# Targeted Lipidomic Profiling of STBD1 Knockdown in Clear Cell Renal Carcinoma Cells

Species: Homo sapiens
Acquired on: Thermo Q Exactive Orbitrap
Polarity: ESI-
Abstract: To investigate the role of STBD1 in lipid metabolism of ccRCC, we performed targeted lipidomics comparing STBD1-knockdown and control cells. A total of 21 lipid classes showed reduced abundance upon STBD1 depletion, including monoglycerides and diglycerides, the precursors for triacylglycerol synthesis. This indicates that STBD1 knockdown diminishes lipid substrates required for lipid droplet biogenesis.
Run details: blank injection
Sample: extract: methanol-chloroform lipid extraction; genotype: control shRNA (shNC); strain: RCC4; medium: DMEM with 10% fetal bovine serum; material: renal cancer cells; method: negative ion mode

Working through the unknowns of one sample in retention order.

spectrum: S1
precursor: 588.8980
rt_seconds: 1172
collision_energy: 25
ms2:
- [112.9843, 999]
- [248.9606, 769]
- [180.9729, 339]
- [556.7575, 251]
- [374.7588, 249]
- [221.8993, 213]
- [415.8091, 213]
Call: Likely inorganic or metal-containing ion.

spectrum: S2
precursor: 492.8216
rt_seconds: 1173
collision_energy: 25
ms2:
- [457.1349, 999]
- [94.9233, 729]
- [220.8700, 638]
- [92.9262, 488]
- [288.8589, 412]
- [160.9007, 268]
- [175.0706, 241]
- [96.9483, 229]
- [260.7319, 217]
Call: Likely inorganic or metal-containing ion.

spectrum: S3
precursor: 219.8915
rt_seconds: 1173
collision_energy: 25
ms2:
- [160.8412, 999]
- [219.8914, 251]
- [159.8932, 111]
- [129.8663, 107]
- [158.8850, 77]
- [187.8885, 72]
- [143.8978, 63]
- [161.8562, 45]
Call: Likely inorganic or metal-containing ion.

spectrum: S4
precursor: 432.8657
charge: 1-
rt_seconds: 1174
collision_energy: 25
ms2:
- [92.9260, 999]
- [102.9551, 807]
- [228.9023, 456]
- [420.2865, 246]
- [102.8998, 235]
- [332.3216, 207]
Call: Likely inorganic or metal-containing ion.

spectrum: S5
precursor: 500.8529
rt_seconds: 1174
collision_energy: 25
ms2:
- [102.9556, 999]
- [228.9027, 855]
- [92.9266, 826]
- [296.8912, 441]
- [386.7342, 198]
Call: Likely inorganic or metal-containing ion.

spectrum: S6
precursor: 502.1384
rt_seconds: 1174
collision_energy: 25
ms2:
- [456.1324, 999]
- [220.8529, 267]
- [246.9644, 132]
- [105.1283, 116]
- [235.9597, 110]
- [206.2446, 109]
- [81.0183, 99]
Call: Precursor loses CH2O2 to 456.1324. Ranked ion formulas (unconfirmed): C24H25ClN3O7- (53% of fragment height).

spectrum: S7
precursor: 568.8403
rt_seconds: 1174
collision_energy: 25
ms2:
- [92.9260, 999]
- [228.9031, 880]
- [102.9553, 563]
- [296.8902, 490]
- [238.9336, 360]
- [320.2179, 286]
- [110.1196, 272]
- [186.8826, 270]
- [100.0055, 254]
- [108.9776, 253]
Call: Likely inorganic or metal-containing ion.

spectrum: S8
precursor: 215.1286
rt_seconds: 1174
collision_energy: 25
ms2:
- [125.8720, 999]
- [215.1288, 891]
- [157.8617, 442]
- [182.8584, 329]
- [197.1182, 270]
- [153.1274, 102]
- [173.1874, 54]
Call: Tentative composition C11H19O4-. This scan alone may not settle the call.

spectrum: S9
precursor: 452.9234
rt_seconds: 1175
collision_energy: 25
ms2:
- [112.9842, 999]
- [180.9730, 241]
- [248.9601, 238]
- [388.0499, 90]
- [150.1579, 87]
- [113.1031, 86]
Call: Likely inorganic or metal-containing ion.

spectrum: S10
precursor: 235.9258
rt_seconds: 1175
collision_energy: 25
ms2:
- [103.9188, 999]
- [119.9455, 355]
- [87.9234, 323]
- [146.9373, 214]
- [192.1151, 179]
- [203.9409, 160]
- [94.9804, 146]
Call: Likely inorganic or metal-containing ion.

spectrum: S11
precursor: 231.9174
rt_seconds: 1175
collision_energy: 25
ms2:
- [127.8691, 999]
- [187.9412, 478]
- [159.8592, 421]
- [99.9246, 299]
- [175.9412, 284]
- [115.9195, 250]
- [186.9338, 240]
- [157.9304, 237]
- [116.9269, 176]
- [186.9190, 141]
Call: Likely inorganic or metal-containing ion. The spectrum may be mixed.

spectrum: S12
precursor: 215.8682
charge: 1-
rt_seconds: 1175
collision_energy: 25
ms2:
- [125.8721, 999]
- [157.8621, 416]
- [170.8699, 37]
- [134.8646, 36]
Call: Likely inorganic or metal-containing ion. This scan alone may not settle the call.

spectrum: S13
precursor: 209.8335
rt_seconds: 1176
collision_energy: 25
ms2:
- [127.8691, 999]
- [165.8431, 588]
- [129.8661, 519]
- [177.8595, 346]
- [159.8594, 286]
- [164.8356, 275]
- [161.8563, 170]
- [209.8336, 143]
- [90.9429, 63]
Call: Likely inorganic or metal-containing ion.

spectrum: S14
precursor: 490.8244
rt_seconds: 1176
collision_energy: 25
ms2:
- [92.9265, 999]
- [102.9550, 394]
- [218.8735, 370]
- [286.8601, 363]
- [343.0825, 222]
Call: Likely inorganic or metal-containing ion.

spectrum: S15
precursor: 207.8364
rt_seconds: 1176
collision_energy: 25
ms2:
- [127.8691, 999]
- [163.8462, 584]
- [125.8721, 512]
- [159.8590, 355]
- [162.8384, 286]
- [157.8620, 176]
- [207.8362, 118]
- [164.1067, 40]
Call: Likely inorganic or metal-containing ion.
